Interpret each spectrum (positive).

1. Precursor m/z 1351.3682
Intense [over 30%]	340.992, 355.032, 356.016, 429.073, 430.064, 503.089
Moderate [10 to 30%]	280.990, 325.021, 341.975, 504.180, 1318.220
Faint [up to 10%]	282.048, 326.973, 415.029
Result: Likely siloxane background ion. This scan alone may not settle the call. It comes off at 4204 s.

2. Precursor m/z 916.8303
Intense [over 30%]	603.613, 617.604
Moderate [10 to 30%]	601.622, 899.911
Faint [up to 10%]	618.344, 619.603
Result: Tentative composition C58H110NO6+. It comes off at 4277 s.

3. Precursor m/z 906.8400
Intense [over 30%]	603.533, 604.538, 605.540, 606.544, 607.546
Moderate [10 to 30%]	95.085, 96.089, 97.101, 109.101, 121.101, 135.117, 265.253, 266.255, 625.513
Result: Tentative composition C57H110NO6+. What was isolated is the M+2 isotope of that ion. It comes off at 4257 s.

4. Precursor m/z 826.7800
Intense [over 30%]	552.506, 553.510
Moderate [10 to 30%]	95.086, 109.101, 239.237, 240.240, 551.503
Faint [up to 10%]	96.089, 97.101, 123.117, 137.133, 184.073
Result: Low-mass fragments fit 123.117 C9H15+, 109.101 C8H13+, 97.101 C7H13+, 95.086 C7H11+. It comes off at 4248 s.

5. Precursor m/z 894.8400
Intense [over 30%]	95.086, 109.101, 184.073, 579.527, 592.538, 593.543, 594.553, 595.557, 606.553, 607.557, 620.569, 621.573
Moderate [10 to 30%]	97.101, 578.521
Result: Low-mass fragments fit 109.101 C8H13+, 97.101 C7H13+, 95.086 C7H11+. It comes off at 4320 s.

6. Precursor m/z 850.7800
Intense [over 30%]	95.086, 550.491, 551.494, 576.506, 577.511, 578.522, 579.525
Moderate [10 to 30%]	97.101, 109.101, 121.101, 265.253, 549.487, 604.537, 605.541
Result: Tentative composition C53H102NO6+. What was isolated is the M+2 isotope of that ion. It comes off at 4199 s.

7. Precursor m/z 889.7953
Intense [over 30%]	95.086 [C7H11+], 97.101 [C7H13+], 109.101 [C8H13+], 121.101 [C9H13+], 135.117 [C10H15+], 313.252 [C22H33O+], 315.268 [C22H35O+], 533.470 [C33H61N2O3+], 551.480 [C33H63N2O4+], 577.503, 589.509 [C37H67NO4+•], 590.516 [C37H68NO4+], 591.527, 592.531 [C37H70NO4+]
Result: Tentative composition C55H105N2O6+. This ion alone may not settle the call. It comes off at 4202 s.

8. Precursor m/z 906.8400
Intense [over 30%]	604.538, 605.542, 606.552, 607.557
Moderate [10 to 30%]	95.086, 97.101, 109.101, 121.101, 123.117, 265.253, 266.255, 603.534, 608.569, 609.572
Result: Tentative composition C57H110NO6+. What was isolated is the M+2 isotope of that ion. It comes off at 4319 s.

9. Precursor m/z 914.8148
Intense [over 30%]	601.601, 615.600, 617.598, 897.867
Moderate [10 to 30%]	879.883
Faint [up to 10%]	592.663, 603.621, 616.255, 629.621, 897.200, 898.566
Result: Tentative composition C58H108NO6+. It comes off at 4240 s.

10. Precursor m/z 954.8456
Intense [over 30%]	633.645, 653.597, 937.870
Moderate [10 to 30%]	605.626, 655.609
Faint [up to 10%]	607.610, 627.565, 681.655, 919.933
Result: Tentative composition C61H112NO6+. This scan alone may not settle the call. It comes off at 4299 s.

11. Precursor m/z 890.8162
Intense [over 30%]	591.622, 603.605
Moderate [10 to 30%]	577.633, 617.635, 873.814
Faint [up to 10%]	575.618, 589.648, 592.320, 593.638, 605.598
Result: Ion formula C56H108NO6+; adduct and structure open. This scan alone may not settle the call. It comes off at 4272 s.

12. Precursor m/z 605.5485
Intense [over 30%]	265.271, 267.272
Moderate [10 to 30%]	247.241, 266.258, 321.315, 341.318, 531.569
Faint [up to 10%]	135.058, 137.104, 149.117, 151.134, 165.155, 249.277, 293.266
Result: Tentative composition C39H73O4+. It comes off at 4297 s.

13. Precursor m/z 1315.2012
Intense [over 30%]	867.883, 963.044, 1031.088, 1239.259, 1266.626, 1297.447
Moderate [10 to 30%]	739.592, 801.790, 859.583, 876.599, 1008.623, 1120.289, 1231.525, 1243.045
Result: Tentative composition C90H156NO4+. This ion alone may not settle the call. It comes off at 4328 s.

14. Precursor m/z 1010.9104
Intense [over 30%]	91.054 [C7H7+], 93.070 [C7H9+], 95.086 [C7H11+], 97.101 [C7H13+], 105.070 [C8H9+], 109.101 [C8H13+], 119.086 [C9H11+], 121.101 [C9H13+], 123.117 [C9H15+], 135.117 [C10H15+]
Moderate [10 to 30%]	107.086 [C8H11+], 131.086 [C10H11+], 133.101 [C10H13+], 145.101 [C11H13+]
Result: Ion C65H120NO6+, likely [M+NH4]+ of C65H116O6; structure open. Likely class: Glycerolipids. It comes off at 4357 s.

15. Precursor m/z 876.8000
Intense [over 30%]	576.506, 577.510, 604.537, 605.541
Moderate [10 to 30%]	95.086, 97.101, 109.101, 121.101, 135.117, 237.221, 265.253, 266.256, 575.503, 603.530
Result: Ion formula C55H106NO6+; adduct and structure open. It comes off at 4201 s.

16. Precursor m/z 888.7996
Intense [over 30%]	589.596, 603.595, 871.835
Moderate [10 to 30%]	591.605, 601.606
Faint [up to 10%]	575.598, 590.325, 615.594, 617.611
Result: Tentative composition C56H106NO6+. It comes off at 4231 s.

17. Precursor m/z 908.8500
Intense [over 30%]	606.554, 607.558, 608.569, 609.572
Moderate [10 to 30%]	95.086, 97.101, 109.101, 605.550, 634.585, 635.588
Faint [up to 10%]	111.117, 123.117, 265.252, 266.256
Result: Tentative composition C57H112NO6+. What was isolated is the M+2 isotope of that ion. It comes off at 4334 s.

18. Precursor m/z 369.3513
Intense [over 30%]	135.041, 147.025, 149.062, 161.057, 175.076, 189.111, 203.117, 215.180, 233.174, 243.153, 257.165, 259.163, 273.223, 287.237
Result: Ion formula C27H45+; adduct and structure open. This scan alone may not settle the call. Much of the strong signal is not assigned to this ion. It comes off at 4338 s.

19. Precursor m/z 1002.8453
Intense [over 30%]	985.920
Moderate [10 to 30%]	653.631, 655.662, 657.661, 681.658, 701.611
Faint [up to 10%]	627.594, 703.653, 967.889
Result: Tentative composition C65H112NO6+. It comes off at 4241 s.

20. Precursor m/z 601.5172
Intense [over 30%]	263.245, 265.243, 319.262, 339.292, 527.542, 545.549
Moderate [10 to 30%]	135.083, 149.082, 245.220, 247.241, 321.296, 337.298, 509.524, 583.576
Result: Tentative composition C39H69O4+. Much of the strong signal is not assigned to this ion. It comes off at 4218 s.

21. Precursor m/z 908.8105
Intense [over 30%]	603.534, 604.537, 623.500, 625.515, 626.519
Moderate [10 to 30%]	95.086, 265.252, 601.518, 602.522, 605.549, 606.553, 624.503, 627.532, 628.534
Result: Low-mass fragments fit 95.086 C7H11+. It comes off at 4268 s.

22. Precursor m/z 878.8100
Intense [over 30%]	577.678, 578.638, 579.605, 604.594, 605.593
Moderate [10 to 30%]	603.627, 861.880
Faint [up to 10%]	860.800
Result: Tentative composition C55H106NO6+. It comes off at 4245 s.

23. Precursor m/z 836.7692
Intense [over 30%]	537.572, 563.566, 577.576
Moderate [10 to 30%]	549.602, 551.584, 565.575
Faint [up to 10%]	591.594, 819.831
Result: Ion formula C52H102NO6+; adduct and structure open. This scan alone may not settle the call. It comes off at 4226 s.

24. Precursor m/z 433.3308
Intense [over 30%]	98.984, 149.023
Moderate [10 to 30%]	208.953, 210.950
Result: Tentative composition C27H45O4+. Much of the strong signal is not assigned to this ion. It comes off at 4322 s.

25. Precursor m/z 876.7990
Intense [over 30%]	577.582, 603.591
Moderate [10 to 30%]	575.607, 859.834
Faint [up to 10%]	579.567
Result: Ion formula C55H106NO6+; adduct and structure open. Likely class: Glycerolipids. This scan alone may not settle the call. It comes off at 4262 s.

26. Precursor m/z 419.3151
Intense [over 30%]	149.023 [C8H5O3+]
Moderate [10 to 30%]	100.112, 361.016
Faint [up to 10%]	109.101 [C8H13+], 123.080 [C8H11O+]
Result: Ion C26H43O4+, likely [M+H]+ of C26H42O4; structure open. Likely class: Benzene and substituted derivatives. This scan alone may not settle the call. It comes off at 4366 s.
Candidates for C26H42O4 [M+H]+, with the chance of each: 7% Diisononyl phthalate, CC(C)CCCCCCOC(=O)c1ccccc1C(=O)OCCCCCCC(C)C; 5% Octyl decyl phthalate, CCCCCCCCCCOC(=O)c1ccccc1C(=O)OCCCCCCCC; 4% 1-O-dodecyl 2-O-(4-methylpentyl) benzene-1,2-dicarboxylate, CCCCCCCCCCCCOC(=O)c1ccccc1C(=O)OCCCC(C)C; 3% Dinonyl phthalate, CCCCCCCCCOC(=O)c1ccccc1C(=O)OCCCCCCCCC; 3% Di(2-nonyl) phthalate, CCCCCCCC(C)OC(=O)c1ccccc1C(=O)OC(C)CCCCCCC; 78% something else

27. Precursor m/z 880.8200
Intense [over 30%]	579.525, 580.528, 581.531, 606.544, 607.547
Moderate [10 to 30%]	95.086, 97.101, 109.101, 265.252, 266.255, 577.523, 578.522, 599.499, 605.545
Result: Tentative composition C55H108NO6+. What was isolated is the M+2 isotope of that ion. It comes off at 4258 s.

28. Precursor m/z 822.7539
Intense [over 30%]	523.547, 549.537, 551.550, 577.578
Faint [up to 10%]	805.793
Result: Tentative composition C51H100NO6+. It comes off at 4214 s.

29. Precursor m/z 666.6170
Intense [over 30%]	311.294 [C20H39O2+]
Moderate [10 to 30%]	100.112, 497.269, 498.276
Faint [up to 10%]	92.942, 106.050, 185.969, 192.227, 552.332, 553.325, 554.337, 587.209, 618.312, 658.395
Result: Probably CE 18:2, C45H76O2, as [M+NH4]+. This scan alone may not settle the call. It comes off at 4320 s.

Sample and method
Species: Mus musculus
Mass spectrometer: LTQ Orbitrap Velos
Preparation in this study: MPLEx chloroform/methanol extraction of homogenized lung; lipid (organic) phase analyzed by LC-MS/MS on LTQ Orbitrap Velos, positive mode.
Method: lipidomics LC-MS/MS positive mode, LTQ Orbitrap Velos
Material: lung
Time: 4 days
Project: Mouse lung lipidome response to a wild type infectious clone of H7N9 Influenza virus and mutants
